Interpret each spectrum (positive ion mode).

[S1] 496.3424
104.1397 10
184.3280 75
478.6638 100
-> The ion is C24H51NO7P+. A better scan would help confirm this. Much of the strong signal is not assigned to this ion. It comes off at 460 s.

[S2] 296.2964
114.1369 10
135.1158 5
136.1703 10
141.0163 7
143.0615 12
171.0864 7
194.1209 11
213.2222 3
214.2358 4
223.2726 14
228.0640 3
242.9598 7
261.3072 7
277.2999 21
278.2868 100 C19H36N+
279.3410 26
-> Best ion formula, uncertain: C19H38NO+. Estimated probability 0.85. It comes off at 460 s.
Chance of each structure for C19H37NO [M+H]+: 11-butyl-2-pentyl-1-azaspiro[5.5]undecan-10-ol, CCCCCC1CCCC2(CCCC(O)C2CCCC)N1, p=0.11; none of these, p=0.89

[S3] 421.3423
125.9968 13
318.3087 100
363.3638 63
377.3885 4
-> Best ion formula, uncertain: C23H46N2NaO3+. A better scan would help confirm this. It comes off at 459 s.

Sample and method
Sample origin: Homo sapiens
Acquired on: LTQ Orbitrap Velos
Study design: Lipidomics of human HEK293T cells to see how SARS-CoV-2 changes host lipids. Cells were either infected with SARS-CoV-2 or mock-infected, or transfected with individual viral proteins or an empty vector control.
This injection: material: cells; treatment: viral protein NSP8 plasmid; time: 48 h; strain: HEK293T
Dataset: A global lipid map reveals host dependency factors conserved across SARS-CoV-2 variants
